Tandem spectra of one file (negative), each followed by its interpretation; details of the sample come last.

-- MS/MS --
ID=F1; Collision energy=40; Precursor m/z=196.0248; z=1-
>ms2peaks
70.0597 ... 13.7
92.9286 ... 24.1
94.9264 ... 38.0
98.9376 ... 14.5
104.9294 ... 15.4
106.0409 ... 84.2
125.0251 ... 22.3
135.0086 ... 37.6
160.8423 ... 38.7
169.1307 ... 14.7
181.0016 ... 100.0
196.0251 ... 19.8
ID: Ion C8H6NO5-, likely [M-H]- of C8H7NO5; structure open. The spectrum may be mixed. Eluted at 16.4 min.

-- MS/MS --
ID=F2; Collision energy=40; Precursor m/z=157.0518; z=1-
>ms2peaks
57.9751 ... 16.4
65.0139 ... 18.1 "C3HN2- (loss of C5H4N2)"
89.0239 ... 27.1
130.0412 ... 76.8 "C7H4N3- (loss of HCN)"
157.0517 ... 100.0 "precursor"
ID: Best ion formula, uncertain: C8H5N4-. This scan alone may not settle the call. Eluted at 16.4 min.
Ranked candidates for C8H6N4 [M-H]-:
- [3-(cyanoamino)phenyl]cyanamide, N#CNc1cccc(NC#N)c1: 0.06
- [2-(cyanoamino)phenyl]cyanamide, N#CNc1ccccc1NC#N: 0.04
- something else: 0.90

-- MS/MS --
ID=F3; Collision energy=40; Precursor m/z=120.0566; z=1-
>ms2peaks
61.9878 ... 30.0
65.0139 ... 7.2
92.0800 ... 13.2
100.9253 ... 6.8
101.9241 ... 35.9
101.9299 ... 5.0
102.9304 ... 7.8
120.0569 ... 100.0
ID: Likely inorganic or metal-containing ion. The spectrum may be mixed. Eluted at 16.4 min.

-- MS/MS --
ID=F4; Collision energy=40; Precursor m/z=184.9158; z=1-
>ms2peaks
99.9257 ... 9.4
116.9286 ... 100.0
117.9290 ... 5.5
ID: Likely inorganic or metal-containing ion. Eluted at 16.4 min.

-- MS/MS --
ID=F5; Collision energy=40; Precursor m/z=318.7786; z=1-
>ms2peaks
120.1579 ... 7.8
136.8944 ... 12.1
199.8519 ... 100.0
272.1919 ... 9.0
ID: Likely inorganic or metal-containing ion. Eluted at 16.4 min.

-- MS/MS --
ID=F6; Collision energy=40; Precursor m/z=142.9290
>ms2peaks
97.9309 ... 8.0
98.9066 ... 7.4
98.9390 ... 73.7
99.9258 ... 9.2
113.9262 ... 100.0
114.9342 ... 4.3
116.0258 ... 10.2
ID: Likely inorganic or metal-containing ion. Eluted at 16.4 min.

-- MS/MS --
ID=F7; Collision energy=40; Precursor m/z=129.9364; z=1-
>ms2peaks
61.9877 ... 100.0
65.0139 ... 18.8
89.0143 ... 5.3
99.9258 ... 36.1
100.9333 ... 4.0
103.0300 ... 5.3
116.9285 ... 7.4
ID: Likely inorganic or metal-containing ion. The spectrum may be mixed. Eluted at 16.5 min.

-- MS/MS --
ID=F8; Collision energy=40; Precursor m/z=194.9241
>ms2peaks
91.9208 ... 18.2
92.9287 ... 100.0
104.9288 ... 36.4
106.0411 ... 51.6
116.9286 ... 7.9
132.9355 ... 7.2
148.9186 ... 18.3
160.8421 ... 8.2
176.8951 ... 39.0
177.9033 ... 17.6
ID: Likely inorganic or metal-containing ion. Eluted at 16.5 min.

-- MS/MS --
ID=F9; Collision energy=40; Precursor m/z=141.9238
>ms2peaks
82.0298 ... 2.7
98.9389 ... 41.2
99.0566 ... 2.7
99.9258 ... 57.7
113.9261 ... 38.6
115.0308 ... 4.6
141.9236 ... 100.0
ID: Likely inorganic or metal-containing ion. Eluted at 16.5 min.

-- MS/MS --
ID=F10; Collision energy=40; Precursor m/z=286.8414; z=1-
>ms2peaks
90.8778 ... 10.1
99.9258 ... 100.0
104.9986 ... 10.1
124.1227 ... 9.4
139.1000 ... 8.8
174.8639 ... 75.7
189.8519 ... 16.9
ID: Likely inorganic or metal-containing ion. Eluted at 16.5 min.

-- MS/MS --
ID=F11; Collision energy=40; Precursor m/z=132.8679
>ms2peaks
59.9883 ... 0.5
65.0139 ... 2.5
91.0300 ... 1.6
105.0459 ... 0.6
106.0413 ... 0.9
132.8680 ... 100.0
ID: No annotation. Eluted at 16.5 min.

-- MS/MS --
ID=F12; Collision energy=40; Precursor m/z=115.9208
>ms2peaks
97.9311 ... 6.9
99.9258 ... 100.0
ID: Likely inorganic or metal-containing ion. This scan alone may not settle the call. Eluted at 16.5 min.

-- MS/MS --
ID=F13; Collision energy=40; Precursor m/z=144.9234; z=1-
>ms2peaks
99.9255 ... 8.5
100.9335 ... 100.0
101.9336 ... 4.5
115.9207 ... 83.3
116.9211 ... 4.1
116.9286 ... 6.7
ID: Likely inorganic or metal-containing ion. Eluted at 16.5 min.

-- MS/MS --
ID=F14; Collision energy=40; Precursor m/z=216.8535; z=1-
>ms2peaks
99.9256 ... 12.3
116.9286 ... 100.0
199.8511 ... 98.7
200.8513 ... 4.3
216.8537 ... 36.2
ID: Likely inorganic or metal-containing ion. Eluted at 16.5 min.

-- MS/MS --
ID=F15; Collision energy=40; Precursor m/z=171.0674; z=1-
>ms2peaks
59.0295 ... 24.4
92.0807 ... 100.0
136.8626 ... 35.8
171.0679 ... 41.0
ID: Likely inorganic or metal-containing ion. This scan alone may not settle the call. Eluted at 16.5 min.

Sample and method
Organism or sample type: Canis lupus familiaris
MS platform: Thermo Q Exactive Orbitrap
Material: serum
Sample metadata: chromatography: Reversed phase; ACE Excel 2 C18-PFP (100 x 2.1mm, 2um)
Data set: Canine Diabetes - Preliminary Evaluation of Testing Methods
